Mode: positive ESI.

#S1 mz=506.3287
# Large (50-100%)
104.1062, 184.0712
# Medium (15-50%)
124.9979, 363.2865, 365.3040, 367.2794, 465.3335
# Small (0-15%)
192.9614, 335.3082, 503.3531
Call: Small ions: 104.1062 C5H14NO+. Commonly read as 104.1062 (choline), though other structures fit. No confident formula. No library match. RT = 552 s

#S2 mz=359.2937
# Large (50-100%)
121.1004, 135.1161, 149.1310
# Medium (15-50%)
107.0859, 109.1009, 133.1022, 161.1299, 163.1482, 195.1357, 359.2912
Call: Ion formula C24H39O2+; adduct and structure open. RT = 555 s

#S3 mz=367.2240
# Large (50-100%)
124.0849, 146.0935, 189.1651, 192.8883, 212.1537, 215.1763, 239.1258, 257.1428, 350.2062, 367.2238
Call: Best ion formula, uncertain: C24H31O3+. A better scan would help confirm this. Some main peaks are unassigned, so the spectrum may be mixed. RT = 555 s

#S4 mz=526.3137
# Large (50-100%)
184.0732, 341.3044 [C21H41O3+]
# Medium (15-50%)
155.0099 [C3H8O5P+], 342.3079
# Small (0-15%)
98.9842 [H4O4P+], 124.9997 [C2H6O4P+], 173.0204 [C3H10O6P+], 185.0760, 354.3000 [C21H40NO3+]
Call: A weak lead: LPS 18:0, C24H48NO9P, [M+H]+. RT = 556 s

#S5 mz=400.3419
# Large (50-100%)
400.3404 [precursor]
# Medium (15-50%)
144.1005 [C7H14NO2+], 341.2674 [C20H37O4+ loss of C3H9N]
# Small (0-15%)
85.0271, 149.1310, 163.1492, 239.2360 [C16H31O+], 257.2444, 342.2710, 359.2940
Call: Ion formula C23H46NO4+; adduct and structure open. A better scan would help confirm this. RT = 556 s

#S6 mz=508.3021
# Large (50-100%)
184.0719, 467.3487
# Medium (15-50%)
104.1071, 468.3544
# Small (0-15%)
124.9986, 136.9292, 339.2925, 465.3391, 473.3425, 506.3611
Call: Best ion formula, uncertain: C24H47NO8P+. Some main peaks are unassigned, so the spectrum may be mixed. RT = 556 s

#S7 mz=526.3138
# Large (50-100%)
184.0733, 341.3044 [C21H41O3+]
# Small (0-15%)
124.9994 [C2H6O4P+], 155.0099 [C3H8O5P+], 173.0205 [C3H10O6P+], 185.0759, 342.3073, 354.2993 [C21H40NO3+]
Call: A weak lead: LPS 18:0, C24H48NO9P, [M+H]+. RT = 557 s

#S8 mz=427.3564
# Large (50-100%)
135.1164 [C10H15+], 147.1161 [C11H15+], 161.1310, 177.1610, 189.1622 [C14H21+], 203.1765, 409.3444 [C29H45O+ loss of H2O]
# Medium (15-50%)
121.1019 [C9H13+], 149.1296, 175.1482 [C13H19+]
Call: Ion formula C29H47O2+; adduct and structure open. RT = 558 s

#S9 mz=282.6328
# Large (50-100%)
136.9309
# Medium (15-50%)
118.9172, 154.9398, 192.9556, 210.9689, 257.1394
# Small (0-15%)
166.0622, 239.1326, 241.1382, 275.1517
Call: Reads as inorganic or metal-containing ion. A better scan would help confirm this. RT = 558 s

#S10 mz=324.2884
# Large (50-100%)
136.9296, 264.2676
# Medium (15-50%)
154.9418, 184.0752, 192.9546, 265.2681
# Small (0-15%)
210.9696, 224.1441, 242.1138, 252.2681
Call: Ion formula C20H38NO2+; adduct and structure open. Some main peaks are unassigned, so the spectrum may be mixed. RT = 561 s

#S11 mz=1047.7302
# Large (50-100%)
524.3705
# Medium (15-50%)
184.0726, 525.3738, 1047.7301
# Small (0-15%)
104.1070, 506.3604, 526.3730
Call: Ion formula C52H109N2O14P2+; adduct and structure open. Some main peaks are unassigned, so the spectrum may be mixed. RT = 567 s

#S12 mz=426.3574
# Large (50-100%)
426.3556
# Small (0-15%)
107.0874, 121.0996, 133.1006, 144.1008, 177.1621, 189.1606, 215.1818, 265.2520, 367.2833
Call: Neutral losses: C3H9N to 367.2833. Small ions: 133.1006 C10H13+. No confident formula. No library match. RT = 568 s

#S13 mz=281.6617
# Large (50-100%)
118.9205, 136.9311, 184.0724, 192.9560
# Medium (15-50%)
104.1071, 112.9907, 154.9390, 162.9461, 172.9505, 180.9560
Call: Reads as inorganic or metal-containing ion. RT = 568 s

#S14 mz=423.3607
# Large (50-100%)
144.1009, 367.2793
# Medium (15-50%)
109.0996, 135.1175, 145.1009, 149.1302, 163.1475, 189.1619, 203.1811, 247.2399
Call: Best ion formula, uncertain: C30H47O+. Some main peaks are unassigned, so the spectrum may be mixed. RT = 569 s

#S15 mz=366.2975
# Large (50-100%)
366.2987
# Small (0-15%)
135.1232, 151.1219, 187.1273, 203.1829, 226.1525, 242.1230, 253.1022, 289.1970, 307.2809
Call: Ion formula C20H41NNaO3+; adduct and structure open. This ion alone may not settle the call. RT = 573 s

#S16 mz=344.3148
# Large (50-100%)
266.2826 [C18H36N+ loss of C2H6O3], 284.2933 [C18H38NO+ loss of C2H4O2], 326.3029 [C20H40NO2+ loss of H2O]
# Medium (15-50%)
109.1014 [C8H13+], 254.2839 [C17H36N+ loss of C3H6O3], 267.2883, 285.2935, 308.2932 [C20H38NO+ loss of 2 H2O], 327.3070
# Small (0-15%)
95.0847 [C7H11+]
Call: Probably Cer 20:0;O2, C20H41NO3, as [M+H]+. RT = 575 s

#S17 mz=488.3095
# Large (50-100%)
445.2675 [C21H43NaO6P+ loss of C2H5N]
# Medium (15-50%)
145.9966 [C2H6NNaO3P+], 176.9923 [C3H7NaO5P+], 446.2676
# Small (0-15%)
427.2576 [C21H41NaO5P+ loss of C2H7NO], 447.2873 [C23H44O6P+ loss of H4NNa], 461.2312, 479.2304, 485.3648, 486.3596
Call: Probably LPE O-18:1, C23H48NO6P, as [M+Na]+. RT = 577 s

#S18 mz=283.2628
# Large (50-100%)
93.0693 [C7H9+], 95.0852 [C7H11+], 97.0646 [C6H9O+], 107.0852 [C8H11+], 109.1013 [C8H13+], 121.1012 [C9H13+], 135.1172 [C10H15+], 139.1110 [C9H15O+], 149.1318 [C11H17+], 163.1484
Call: Ion C18H35O2+, likely [M+H]+ of C18H34O2; structure open. RT = 578 s

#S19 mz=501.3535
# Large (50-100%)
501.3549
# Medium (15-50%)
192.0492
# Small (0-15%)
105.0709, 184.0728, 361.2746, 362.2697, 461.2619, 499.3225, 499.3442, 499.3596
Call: No confident formula. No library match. RT = 584 s

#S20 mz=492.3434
# Large (50-100%)
320.3300 [C22H42N+]
# Medium (15-50%)
155.0103 [C3H8O5P+], 321.3325, 338.3409 [C22H44NO+]
# Small (0-15%)
184.0719, 191.1757, 322.3383, 418.3058 [C22H45NO4P+ loss of C3H6O2], 474.3387, 492.3444 [precursor]
Call: A weak lead: LPE O-20:2, C25H50NO6P, [M+H]+. RT = 589 s

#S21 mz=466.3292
# Large (50-100%)
294.3148 [C20H40N+]
# Medium (15-50%)
155.0092 [C3H8O5P+], 295.3202, 312.3243 [C20H42NO+], 466.3329 [precursor]
# Small (0-15%)
163.1475 [C12H19+], 177.1586, 339.2834, 407.3199, 448.3083
Call: Ion C23H49NO6P+, likely [M+H]+ of C23H48NO6P; structure open. Likely class: Glycerophospholipids. RT = 592 s

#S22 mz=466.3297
# Large (50-100%)
294.3145 [C20H40N+], 312.3239 [C20H42NO+], 466.3304 [precursor]
# Medium (15-50%)
155.0113, 217.1580 [C15H21O+], 295.3185, 339.2872 [C21H39O3+]
# Small (0-15%)
109.0985, 175.1502, 189.1624 [C14H21+]
Call: A weak lead: LPE O-18:1, C23H48NO6P, [M+H]+. RT = 594 s

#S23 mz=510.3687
# Large (50-100%)
142.0258 [C2H9NO4P+], 369.3506 [C27H45+]
# Medium (15-50%)
135.1165 [C10H15+], 147.1153, 149.1318 [C11H17+], 161.1324 [C12H17+], 175.1466 [C13H19+], 259.2417 [C19H31+], 370.3547
# Small (0-15%)
109.1007 [C8H13+]
Call: Tentatively CC(C)CCCC(C)C1CCC2C3CC=C4CC(OP(=O)(O)OCCN)CCC4(C)C3CCC12C (C29H52NO4P, [M+H]+). Likely class: Steroids and steroid derivatives. RT = 596 s.
Candidates for C29H52NO4P [M+H]+, with the chance of each: 0.57 CC(C)CCCC(C)C1CCC2C3CC=C4CC(OP(=O)(O)OCCN)CCC4(C)C3CCC12C; 0.04 CC(C)CCCC(C)C1CCC2C3CC=C4CC(NCCOP(=O)(O)O)CCC4(C)C3CCC12C (in silico); 0.39 none of these

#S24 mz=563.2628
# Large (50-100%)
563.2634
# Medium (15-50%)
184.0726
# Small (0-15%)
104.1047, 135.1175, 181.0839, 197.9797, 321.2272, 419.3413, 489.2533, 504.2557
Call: Small ions: 135.1175 C10H15+. No confident formula. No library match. RT = 599 s

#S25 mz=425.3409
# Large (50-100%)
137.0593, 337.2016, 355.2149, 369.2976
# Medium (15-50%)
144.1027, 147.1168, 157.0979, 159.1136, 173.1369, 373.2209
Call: Best ion formula, uncertain: C29H45O2+. A better scan would help confirm this. Some main peaks are unassigned, so the spectrum may be mixed. RT = 599 s

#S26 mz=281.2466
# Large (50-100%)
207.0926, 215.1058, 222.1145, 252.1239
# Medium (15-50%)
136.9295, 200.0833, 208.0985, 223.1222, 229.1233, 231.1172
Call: Best ion formula, uncertain: C18H33O2+. Some main peaks are unassigned, so the spectrum may be mixed. RT = 601 s

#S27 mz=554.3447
# Large (50-100%)
184.0725, 369.3352 [C23H45O3+]
# Medium (15-50%)
155.0101 [C3H8O5P+], 370.3399
# Small (0-15%)
173.0226, 185.0742, 382.3278, 450.3032, 551.2601, 552.2675
Call: Probably LPS 20:0, C26H52NO9P, as [M+H]+. A better scan would help confirm this. RT = 603 s

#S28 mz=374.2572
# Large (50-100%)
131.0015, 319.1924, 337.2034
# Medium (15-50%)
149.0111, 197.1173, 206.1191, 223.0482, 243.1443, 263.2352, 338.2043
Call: No confident formula. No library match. RT = 606 s

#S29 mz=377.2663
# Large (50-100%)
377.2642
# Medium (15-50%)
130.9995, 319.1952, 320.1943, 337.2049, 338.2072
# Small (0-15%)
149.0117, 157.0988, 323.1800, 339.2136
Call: No confident formula. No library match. RT = 610 s

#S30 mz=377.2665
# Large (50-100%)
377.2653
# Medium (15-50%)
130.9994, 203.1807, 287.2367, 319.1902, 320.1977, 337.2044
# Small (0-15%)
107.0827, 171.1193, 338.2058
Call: Ion formula C21H38NaO4+; adduct and structure open. This ion alone may not settle the call. RT = 611 s

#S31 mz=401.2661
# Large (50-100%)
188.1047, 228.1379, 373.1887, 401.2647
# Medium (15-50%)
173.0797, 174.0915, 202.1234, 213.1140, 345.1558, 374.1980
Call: Best ion formula, uncertain: C25H37O4+. A better scan would help confirm this. Some main peaks are unassigned, so the spectrum may be mixed. RT = 613 s

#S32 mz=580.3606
# Large (50-100%)
184.0715, 395.3497 [C25H47O3+]
# Medium (15-50%)
98.9841 [H4O4P+], 155.0098 [C3H8O5P+], 173.0191, 321.3119, 396.3508, 408.3435 [C25H46NO3+]
# Small (0-15%)
260.0552, 475.3143 [C25H48O6P+]
Call: A weak lead: LPS 22:1, C28H54NO9P, [M+H]+. RT = 614 s

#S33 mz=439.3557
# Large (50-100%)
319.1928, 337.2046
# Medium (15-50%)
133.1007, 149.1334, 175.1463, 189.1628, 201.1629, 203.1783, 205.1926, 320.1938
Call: Ion formula C30H47O2+; adduct and structure open. Some main peaks are unassigned, so the spectrum may be mixed. RT = 614 s

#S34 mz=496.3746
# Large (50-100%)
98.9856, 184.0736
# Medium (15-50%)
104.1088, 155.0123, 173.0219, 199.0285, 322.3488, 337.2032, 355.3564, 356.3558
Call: Ion formula C25H55NO6P+; adduct and structure open. RT = 616 s

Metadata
Species: Mus musculus
Instrument: maXis
Preparation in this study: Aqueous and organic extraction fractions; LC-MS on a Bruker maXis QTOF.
Sample: extract: aqueous
Study: Mouse dataset
MassIVE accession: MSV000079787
